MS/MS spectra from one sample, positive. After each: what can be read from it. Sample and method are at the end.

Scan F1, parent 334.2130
MID: 72.0810 [C4H10N+] / 84.0809 [C5H10N+] / 86.0601 [C4H8NO+] / 98.0600 [C5H8NO+] / 129.1024 [C6H13N2O+] / 221.0916 [C11H13N2O3+] / 239.1144
HIGH: 70.0654 [C4H8N+] / 86.0965 [C5H12N+] / 110.0713 [C5H8N3+] / 124.0757 [C7H10NO+] / 164.1070 [C10H14NO+] / 209.1285 [C11H17N2O2+] / 249.1593 [C14H21N2O2+ (C4H7NO lost)]
What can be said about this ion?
Likely formula C18H27N3O3 ([M+H]+, ion C18H28N3O3+). A better scan would help confirm this. tR 2.8 min.

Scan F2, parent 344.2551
LOW: 69.0702 / 84.0810 [C5H10N+] / 110.0714 / 129.1019 / 132.1021 / 231.1715 / 245.1860
MID: 70.0654 [C4H8N+] / 199.1803 [C11H23N2O+]
HIGH: 72.0810 [C4H10N+] / 86.0965 [C5H12N+] / 185.1648 [C10H21N2O+] / 213.1597 [C11H21N2O2+]
What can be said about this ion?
Tentatively Val-Leu-Ile, CCC(C)C(NC(=O)C(CC(C)C)NC(=O)C(N)C(C)C)C(=O)O or a related isomer (C17H33N3O4, [M+H]+). tR 2.9 min.
Candidates for C17H33N3O4 [M+H]+, with the chance of each: 6% Val-Ile-Ile, CCC(C)C(NC(=O)C(NC(=O)C(N)C(C)C)C(C)CC)C(=O)O | 4% Val-Ile-Leu, CCC(C)C(NC(=O)C(N)C(C)C)C(=O)NC(CC(C)C)C(=O)O | 3% Val-Leu-Ile, CCC(C)C(NC(=O)C(CC(C)C)NC(=O)C(N)C(C)C)C(=O)O | 87% other

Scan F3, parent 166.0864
MID: 94.0651 [C6H8N+ (C3H4O2 lost)] / 120.0807 [C8H10N+ (CH2O2 lost)]
HIGH: 138.0549 [C7H8NO2+ (C2H4 lost)] / 166.0862 [C9H12NO2+ (precursor)]
Annotation?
Tentatively benzocaine, CCOC(=O)c1ccc(N)cc1 (C9H11NO2, [M+H]+). tR 2.9 min.
Candidates for C9H11NO2 [M+H]+, with the chance of each: 52% benzocaine, CCOC(=O)c1ccc(N)cc1 | 10% Ethyl 3-aminobenzoate, CCOC(=O)c1cccc(N)c1 | 38% other

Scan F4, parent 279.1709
LOW: 163.0750 / 279.1713 [C15H23N2O3+ (precursor)]
MID: 55.0547 [C4H7+] / 67.0545 [C5H7+] / 70.0654 [C4H8N+] / 81.0700 [C6H9+] / 84.0809 [C5H10N+] / 86.0965 [C5H12N+] / 95.0855 [C7H11+] / 110.0713 / 132.1019 [C6H14NO2+]
HIGH: 72.0810 [C4H10N+] / 120.0807 [C8H10N+] / 180.1018 [C10H14NO2+ (C5H9NO lost)]
What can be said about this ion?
Tentatively COC(=O)C(Cc1ccccc1)NC(=O)C(N)C(C)C or a related isomer (C15H22N2O3, [M+H]+). tR 3.0 min.
Candidates for C15H22N2O3 [M+H]+, with the chance of each: 58% COC(=O)C(Cc1ccccc1)NC(=O)C(N)C(C)C | 8% methyl 2-(2-aminopentanoylamino)-3-phenylpropanoate, CCCC(N)C(=O)NC(Cc1ccccc1)C(=O)OC | 34% other

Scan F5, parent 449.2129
LOW: 56.0499 [C3H6N+] / 60.0448 [C2H6NO+] / 84.0445 [C4H6NO+] / 147.0760 [C5H11N2O3+] / 215.1395 [C10H19N2O3+] / 431.2061
MID: 72.0810 [C4H10N+] / 84.0809 [C5H10N+] / 110.0713 / 120.0807 [C8H10N+] / 129.1022 [C6H13N2O+]
HIGH: 70.0654 [C4H8N+] / 86.0964 [C5H12N+] / 449.2146 [C19H33N2O10+ (precursor)]
What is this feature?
Ion formula probably C19H33N2O10+. Another ion of the same compound would help confirm this. tR 3.0 min.

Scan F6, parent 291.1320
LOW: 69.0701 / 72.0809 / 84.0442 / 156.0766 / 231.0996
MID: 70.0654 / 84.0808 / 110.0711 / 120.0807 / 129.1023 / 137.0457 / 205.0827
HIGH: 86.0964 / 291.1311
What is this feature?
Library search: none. No formula scored well. By mass alone: 156.0766 C6H10N3O2+, 129.1023 C6H13N2O+, 120.0807 C8H10N+, 110.0711 C5H8N3+, 86.0964 C5H12N+, 84.0808 C5H10N+, 84.0442 C4H6NO+, 72.0809 C4H10N+, 70.0654 C4H8N+, 69.0701 C5H9+. tR 3.0 min.

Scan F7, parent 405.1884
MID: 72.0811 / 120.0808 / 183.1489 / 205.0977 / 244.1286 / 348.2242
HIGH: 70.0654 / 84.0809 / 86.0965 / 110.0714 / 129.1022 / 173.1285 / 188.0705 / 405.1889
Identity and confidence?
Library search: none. Ranked ion formulas (unconfirmed): C18H25N6O5+ (score 0.22, explains 90%). By mass alone: 173.1285 C8H17N2O2+, 129.1022 C6H13N2O+, 120.0808 C8H10N+, 110.0714 C5H8N3+, 86.0965 C5H12N+, 84.0809 C5H10N+, 72.0811 C4H10N+, 70.0654 C4H8N+. tR 3.0 min.

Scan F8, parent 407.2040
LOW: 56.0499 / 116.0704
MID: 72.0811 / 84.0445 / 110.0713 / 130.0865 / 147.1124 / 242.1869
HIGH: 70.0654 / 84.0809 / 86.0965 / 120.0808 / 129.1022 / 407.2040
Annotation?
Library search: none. Ranked ion formulas (unconfirmed): C18H27N6O5+ (score 0.52, explains 97%). The first would be C18H26N6O5 as [M+H]+. Assuming C18H27N6O5+: fragments: 242.1869 C12H24N3O2+, 147.1124 C6H15N2O2+, 130.0865 C6H12NO2+, 129.1022 C6H13N2O+, 120.0808 C8H10N+, 116.0704 C5H10NO2+, 110.0713 C5H8N3+, 86.0965 C5H12N+, 84.0809 C5H10N+, 84.0445 C4H6NO+, 72.0811 C4H10N+, 70.0654 C4H8N+, 56.0499 C3H6N+. tR 3.0 min.

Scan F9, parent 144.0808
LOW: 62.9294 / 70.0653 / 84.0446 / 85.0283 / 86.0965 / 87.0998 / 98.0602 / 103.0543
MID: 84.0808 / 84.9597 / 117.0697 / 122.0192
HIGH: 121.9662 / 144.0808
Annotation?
Ion formula C10H10N+; adduct and structure open. Another ion of the same compound would help confirm this. tR 3.1 min.

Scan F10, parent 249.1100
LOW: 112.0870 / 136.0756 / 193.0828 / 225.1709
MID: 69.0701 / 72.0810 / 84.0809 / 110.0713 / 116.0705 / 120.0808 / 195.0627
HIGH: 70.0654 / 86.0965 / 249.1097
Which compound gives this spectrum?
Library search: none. Ranked ion formulas (unconfirmed): C10H13N6O2+ (score 0.30, explains 91%). By mass alone: 120.0808 C8H10N+, 116.0705 C5H10NO2+, 112.0870 C5H10N3+, 110.0713 C5H8N3+, 86.0965 C5H12N+, 84.0809 C5H10N+, 72.0810 C4H10N+, 70.0654 C4H8N+, 69.0701 C5H9+. tR 3.1 min.

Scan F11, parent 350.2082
LOW: 84.0445 / 156.1383 / 279.1697 / 350.2087 [C18H28N3O4+ (precursor)]
MID: 72.0811 [C4H10N+] / 84.0808 [C5H10N+] / 110.0713 [C5H8N3+] / 129.1021 [C6H13N2O+] / 166.0863 [C9H12NO2+]
HIGH: 70.0654 [C4H8N+] / 86.0965 [C5H12N+] / 120.0807 [C8H10N+] / 157.1335 [C8H17N2O+] / 185.1284 [C9H17N2O2+]
Which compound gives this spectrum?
Likely formula C18H27N3O4 ([M+H]+, ion C18H28N3O4+). tR 3.1 min.
Candidates for C18H27N3O4 [M+H]+, with the chance of each: 8% Ala-Ile-Phe, CCC(C)C(NC(=O)C(C)N)C(=O)NC(Cc1ccccc1)C(=O)O | 5% Leu-Ala-Phe, CC(C)CC(N)C(=O)NC(C)C(=O)NC(Cc1ccccc1)C(=O)O | 87% other

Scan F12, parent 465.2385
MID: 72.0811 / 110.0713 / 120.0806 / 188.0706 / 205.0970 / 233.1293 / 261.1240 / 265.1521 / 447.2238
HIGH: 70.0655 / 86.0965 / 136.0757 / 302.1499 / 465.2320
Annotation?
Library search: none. No formula scored well. By mass alone: 136.0757 C8H10NO+, 120.0806 C8H10N+, 110.0713 C5H8N3+, 86.0965 C5H12N+, 72.0811 C4H10N+, 70.0655 C4H8N+. tR 3.1 min.

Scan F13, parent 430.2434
MID: 72.0810 [C4H10N+] / 81.0701 [C6H9+] / 110.0715 / 115.0387 [C5H7O3+] / 120.0806 [C8H10N+] / 129.1020 / 187.1435
HIGH: 70.0654 [C4H8N+] / 84.0809 [C5H10N+] / 86.0965 [C5H12N+] / 123.1167 [C9H15+] / 159.0651 [C7H11O4+] / 216.1231 [C10H18NO4+] / 430.2431 [C21H36NO8+ (precursor)]
Which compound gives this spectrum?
Ion formula probably C21H36NO8+. tR 3.2 min.
Candidates for C21H35NO8 [M+H]+, with the chance of each: 14% CC1(C)CC(OC(=O)CCCC(=O)O)CC(C)(C)N1CCOC(=O)CCCC(=O)O (in silico) | 86% other

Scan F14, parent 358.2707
LOW: 69.0701 / 72.0811 / 84.0809 [C5H10N+] / 110.0713 / 120.0808 / 129.1021 [C6H13N2O+] / 245.1862
MID: 70.0655 [C4H8N+] / 227.1756 [C12H23N2O2+]
HIGH: 86.0965 [C5H12N+] / 199.1805 [C11H23N2O+]
Which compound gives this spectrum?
Likely formula C18H35N3O4 ([M+H]+, ion C18H36N3O4+). tR 3.2 min.
Candidates for C18H35N3O4 [M+H]+, with the chance of each: 15% Leu-leu-leu, CC(C)CC(N)C(=O)NC(CC(C)C)C(=O)NC(CC(C)C)C(=O)O | 4% Ile-Ile-Ile, CCC(C)C(N)C(=O)NC(C(=O)NC(C(=O)O)C(C)CC)C(C)CC | 81% other

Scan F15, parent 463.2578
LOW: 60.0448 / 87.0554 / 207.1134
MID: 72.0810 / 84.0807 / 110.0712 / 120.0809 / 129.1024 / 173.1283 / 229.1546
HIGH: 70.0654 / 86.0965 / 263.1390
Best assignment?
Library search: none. No formula scored well. By mass alone: 173.1283 C8H17N2O2+, 129.1024 C6H13N2O+, 120.0809 C8H10N+, 110.0712 C5H8N3+, 86.0965 C5H12N+, 84.0807 C5H10N+, 72.0810 C4H10N+, 70.0654 C4H8N+. tR 3.3 min.

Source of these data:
Source given for the study: environmental samples
MS platform: Q Exactive
Method: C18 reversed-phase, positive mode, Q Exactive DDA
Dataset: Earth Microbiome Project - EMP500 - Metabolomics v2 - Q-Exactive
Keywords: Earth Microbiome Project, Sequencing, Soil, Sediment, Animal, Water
